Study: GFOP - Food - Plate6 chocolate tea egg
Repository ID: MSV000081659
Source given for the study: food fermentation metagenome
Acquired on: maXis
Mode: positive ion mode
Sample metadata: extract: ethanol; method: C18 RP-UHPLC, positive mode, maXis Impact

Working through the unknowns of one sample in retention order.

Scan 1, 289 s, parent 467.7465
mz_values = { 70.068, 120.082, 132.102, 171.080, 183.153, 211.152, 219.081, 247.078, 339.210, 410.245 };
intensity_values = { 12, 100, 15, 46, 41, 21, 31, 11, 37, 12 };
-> Fragments with one fitting formula: 120.082 C8H10N+. Commonly read as 120.082 (phenylalanine immonium), though other structures fit. No confident formula. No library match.

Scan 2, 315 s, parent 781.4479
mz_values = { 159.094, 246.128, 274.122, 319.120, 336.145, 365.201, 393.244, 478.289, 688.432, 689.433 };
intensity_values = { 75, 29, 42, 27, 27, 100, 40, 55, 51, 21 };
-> No confident formula. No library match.

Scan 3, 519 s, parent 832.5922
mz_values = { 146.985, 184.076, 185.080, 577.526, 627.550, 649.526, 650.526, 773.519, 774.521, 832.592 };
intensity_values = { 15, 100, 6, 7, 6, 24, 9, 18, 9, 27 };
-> Probably PC 40:7, C48H82NO8P, as [M+H]+. Estimated probability 0.74.
Peak formulas, by exact mass: 832.592: C48H83NO8P+ precursor | 773.519: C45H74O8P+ (C3H9N lost) | 184.076: C12H10NO+ | 146.985: C4H4O4P+

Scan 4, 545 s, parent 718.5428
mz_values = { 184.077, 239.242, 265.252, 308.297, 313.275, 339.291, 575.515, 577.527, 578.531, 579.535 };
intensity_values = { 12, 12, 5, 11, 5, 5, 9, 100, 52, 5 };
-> The ion is C39H77NO8P+.

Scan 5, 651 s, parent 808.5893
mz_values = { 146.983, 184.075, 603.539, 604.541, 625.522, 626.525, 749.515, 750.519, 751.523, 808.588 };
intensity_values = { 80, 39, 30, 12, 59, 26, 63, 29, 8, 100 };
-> C44H84NNaO8P+; most likely C44H84NO8P as [M+Na]+. No structure assigned. Class: Glycerophospholipids. Estimated probability 0.70.
Peak formulas, by exact mass: 808.588: C44H84NNaO8P+ precursor | 749.515: C41H75NaO8P+ (C3H9N lost) | 603.539: C39H71O4+ | 146.983: C2H5NaO4P+

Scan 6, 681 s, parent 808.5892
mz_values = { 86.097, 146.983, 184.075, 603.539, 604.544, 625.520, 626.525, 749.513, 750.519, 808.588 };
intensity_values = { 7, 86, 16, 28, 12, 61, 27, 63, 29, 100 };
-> C44H84NNaO8P+; most likely C44H84NO8P as [M+Na]+. No structure assigned. Class: Glycerophospholipids. Estimated probability 0.71.
Peak formulas, by exact mass: 808.588: C44H84NNaO8P+ precursor | 749.513: C41H75NaO8P+ (C3H9N lost) | 184.075: C12H10NO+ | 146.983: C2H5NaO4P+ | 86.097: C5H12N+

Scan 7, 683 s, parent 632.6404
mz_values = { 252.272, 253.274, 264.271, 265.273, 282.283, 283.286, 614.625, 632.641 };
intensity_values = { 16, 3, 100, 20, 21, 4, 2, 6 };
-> Probably Cer 42:1;O2, C42H83NO3, as [M+H-H2O]+. Estimated probability 0.83.
Peak formulas, by exact mass: 632.641: C42H82NO2+ precursor | 264.271: C18H34N+

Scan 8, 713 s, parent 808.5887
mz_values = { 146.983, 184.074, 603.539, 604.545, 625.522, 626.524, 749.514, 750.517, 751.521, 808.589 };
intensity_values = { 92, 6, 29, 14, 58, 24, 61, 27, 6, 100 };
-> C44H84NNaO8P+; most likely C44H84NO8P as [M+Na]+. No structure assigned. Class: Glycerophospholipids. Estimated probability 0.71.
Peak formulas, by exact mass: 808.589: C44H84NNaO8P+ precursor | 749.514: C41H75NaO8P+ (C3H9N lost) | 146.983: C2H5NaO4P+

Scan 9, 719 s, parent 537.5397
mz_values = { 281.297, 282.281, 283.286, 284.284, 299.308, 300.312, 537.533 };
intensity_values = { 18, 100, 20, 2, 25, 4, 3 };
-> [M+H]+ of C34H68N2O2; a weak lead is N-[2-(hexadecanoylamino)ethyl]hexadecanamide, CCCCCCCCCCCCCCCC(=O)NCCNC(=O)CCCCCCCCCCCCCCC or something close to it. Class: Fatty Acyls. Estimated probability 0.68.
Peak formulas, by exact mass: 537.533: C34H69N2O2+ precursor | 299.308: C18H39N2O+ | 282.281: C18H36NO+ | 281.297: C18H37N2+
Chance of each structure for C34H68N2O2 [M+H]+: N-[2-(hexadecanoylamino)ethyl]hexadecanamide, CCCCCCCCCCCCCCCC(=O)NCCNC(=O)CCCCCCCCCCCCCCC (0.68) | something else (0.32)

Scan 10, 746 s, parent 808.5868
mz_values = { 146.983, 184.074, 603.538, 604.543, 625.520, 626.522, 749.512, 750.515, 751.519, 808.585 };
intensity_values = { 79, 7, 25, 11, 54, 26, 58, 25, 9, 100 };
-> C44H84NNaO8P+; most likely C44H84NO8P as [M+Na]+. No structure assigned. Class: Glycerophospholipids. Estimated probability 0.71.
Peak formulas, by exact mass: 808.585: C44H84NNaO8P+ precursor | 749.512: C41H75NaO8P+ (C3H9N lost) | 146.983: C2H5NaO4P+

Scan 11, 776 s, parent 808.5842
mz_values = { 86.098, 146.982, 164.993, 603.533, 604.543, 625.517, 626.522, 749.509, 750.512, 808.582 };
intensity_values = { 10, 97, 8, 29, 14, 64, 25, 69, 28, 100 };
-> C44H84NNaO8P+; most likely C44H84NO8P as [M+Na]+. No structure assigned. Class: Glycerophospholipids. Estimated probability 0.70.
Peak formulas, by exact mass: 808.582: C44H84NNaO8P+ precursor | 749.509: C41H75NaO8P+ (C3H9N lost) | 164.993: C2H7NaO5P+ | 146.982: C2H5NaO4P+ | 86.098: C5H12N+

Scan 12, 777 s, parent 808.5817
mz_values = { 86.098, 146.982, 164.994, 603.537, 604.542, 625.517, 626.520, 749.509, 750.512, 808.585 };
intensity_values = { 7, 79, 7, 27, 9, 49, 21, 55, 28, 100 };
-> C44H84NNaO8P+; most likely C44H84NO8P as [M+Na]+. No structure assigned. Class: Glycerophospholipids. Estimated probability 0.71.
Peak formulas, by exact mass: 808.585: C44H84NNaO8P+ precursor | 750.512: C40H74NNaO8P+ (C4H10 lost) | 749.509: C41H75NaO8P+ (C3H9N lost) | 146.982: C2H5NaO4P+ | 86.098: C5H12N+

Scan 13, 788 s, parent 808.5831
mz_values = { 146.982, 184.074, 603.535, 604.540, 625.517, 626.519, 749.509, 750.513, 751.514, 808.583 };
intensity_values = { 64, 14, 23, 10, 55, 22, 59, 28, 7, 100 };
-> C44H84NNaO8P+; most likely C44H84NO8P as [M+Na]+. No structure assigned. Estimated probability 0.71.
Peak formulas, by exact mass: 808.583: C44H84NNaO8P+ precursor | 749.509: C41H75NaO8P+ (C3H9N lost) | 146.982: C2H5NaO4P+

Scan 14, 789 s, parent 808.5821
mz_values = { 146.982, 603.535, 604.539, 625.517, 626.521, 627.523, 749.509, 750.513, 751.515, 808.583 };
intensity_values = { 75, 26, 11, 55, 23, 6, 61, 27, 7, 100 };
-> C44H84NNaO8P+; most likely C44H84NO8P as [M+Na]+. No structure assigned. Class: Glycerophospholipids. Estimated probability 0.71.
Peak formulas, by exact mass: 808.583: C44H84NNaO8P+ precursor | 749.509: C41H75NaO8P+ (C3H9N lost) | 146.982: C2H5NaO4P+
